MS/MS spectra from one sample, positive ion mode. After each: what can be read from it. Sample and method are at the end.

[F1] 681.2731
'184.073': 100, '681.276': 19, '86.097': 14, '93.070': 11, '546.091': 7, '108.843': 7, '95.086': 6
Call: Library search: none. Formula: undetermined. Small ions: 95.086 C7H11+, 93.070 C7H9+, 86.097 C5H12N+. tR 6.3 min.

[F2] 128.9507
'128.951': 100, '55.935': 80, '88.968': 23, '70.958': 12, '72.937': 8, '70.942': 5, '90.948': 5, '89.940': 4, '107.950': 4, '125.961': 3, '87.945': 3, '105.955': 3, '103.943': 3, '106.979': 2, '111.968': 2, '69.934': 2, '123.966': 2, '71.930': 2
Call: Reads as inorganic or metal-containing ion. tR 12.4 min.

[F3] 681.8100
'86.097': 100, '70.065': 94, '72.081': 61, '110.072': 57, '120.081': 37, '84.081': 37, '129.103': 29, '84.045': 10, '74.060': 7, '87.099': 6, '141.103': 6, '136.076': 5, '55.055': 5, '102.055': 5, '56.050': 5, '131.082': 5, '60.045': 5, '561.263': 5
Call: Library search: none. Formula: undetermined. Small ions: 141.103 C7H13N2O+, 136.076 C8H10NO+, 129.103 C6H13N2O+, 120.081 C8H10N+, 110.072 C5H8N3+, 86.097 C5H12N+, 84.081 C5H10N+, 84.045 C4H6NO+, 74.060 C3H8NO+, 72.081 C4H10N+, 70.065 C4H8N+, 55.055 C4H7+. tR 4.5 min.

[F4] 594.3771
'184.073': 100 C5H15NO4P+, '185.077': 26, '86.097': 12 C5H12N+, '186.078': 6, '125.000': 5 C2H6O4P+, '60.081': 2, '87.100': 1
Call: Tentatively the lipid PC 21:1;O (C29H56NO9P, [M+H]+). tR 6.7 min.

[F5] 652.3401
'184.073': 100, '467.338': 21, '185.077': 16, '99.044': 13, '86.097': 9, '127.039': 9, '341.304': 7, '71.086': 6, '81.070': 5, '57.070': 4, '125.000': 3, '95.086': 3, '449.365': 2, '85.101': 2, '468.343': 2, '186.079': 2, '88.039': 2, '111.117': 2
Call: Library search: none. Formula: undetermined. Small ions: 127.039 C6H7O3+, 99.044 C5H7O2+, 86.097 C5H12N+, 81.070 C6H9+, 71.086 C5H11+. tR 7.5 min.

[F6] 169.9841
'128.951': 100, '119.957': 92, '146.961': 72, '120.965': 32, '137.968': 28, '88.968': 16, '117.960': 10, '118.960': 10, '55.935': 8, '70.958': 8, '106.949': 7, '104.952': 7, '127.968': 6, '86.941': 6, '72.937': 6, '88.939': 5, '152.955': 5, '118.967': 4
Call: Reads as inorganic or metal-containing ion. tR 11.8 min.

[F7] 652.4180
'184.073': 100 C5H15NO4P+, '467.339': 21 C27H47O6+, '57.070': 11 C4H9+, '127.039': 7 C6H7O3+, '99.044': 7 C5H7O2+, '88.040': 6 C3H6NO2+, '393.778': 6, '220.178': 6, '85.101': 5 C6H13+, '105.121': 5, '71.086': 5 C5H11+
Call: Ion C32H63NO10P+, likely [M+H]+ of C32H62NO10P; structure open. tR 7.4 min.

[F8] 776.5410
'184.073': 100 C5H15NO4P+, '277.218': 14 C18H29O2+, '86.097': 11 C5H12N+, '57.070': 11 C4H9+, '71.086': 8 C5H11+, '95.086': 8 C7H11+, '697.900': 7, '67.055': 7 C5H7+, '505.840': 7, '185.076': 7, '282.324': 7, '96.104': 6, '108.861': 6, '109.124': 6, '60.996': 5, '80.899': 5
Call: Tentatively the lipid PS 35:1 (C41H78NO10P, [M+H]+). tR 8.7 min.

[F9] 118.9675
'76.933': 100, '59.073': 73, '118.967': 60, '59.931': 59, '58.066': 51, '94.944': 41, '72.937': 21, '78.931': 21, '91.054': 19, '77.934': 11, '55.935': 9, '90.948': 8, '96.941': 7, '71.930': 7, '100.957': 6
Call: Reads as inorganic or metal-containing ion. tR 4.7 min.

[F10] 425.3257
'85.029': 100 C4H5O2+, '425.324': 45 C25H45O5+ (precursor), '71.086': 37 C5H11+, '57.071': 27 C4H9+, '85.101': 23 C6H13+, '95.086': 12 C7H11+, '109.101': 11 C8H13+, '86.097': 8, '306.761': 7, '81.070': 6 C6H9+, '153.850': 6, '281.207': 6, '119.011': 5
Call: Tentative composition C25H45O5+. tR 7.2 min.

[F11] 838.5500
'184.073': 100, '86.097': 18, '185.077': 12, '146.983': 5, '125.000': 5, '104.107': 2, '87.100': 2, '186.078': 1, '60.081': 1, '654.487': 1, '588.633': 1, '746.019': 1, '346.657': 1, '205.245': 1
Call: Tentative composition C46H79NO10P+. The selected precursor is its M+2 isotope peak. tR 7.9 min.

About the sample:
Organism: Mus musculus
Instrument: Q Exactive
Sex: female
Method: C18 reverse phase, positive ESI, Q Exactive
Extract: methanol-water (1:1)
Material: ovary
Dataset: ABX 3D Mouse Plates 17-21
Repository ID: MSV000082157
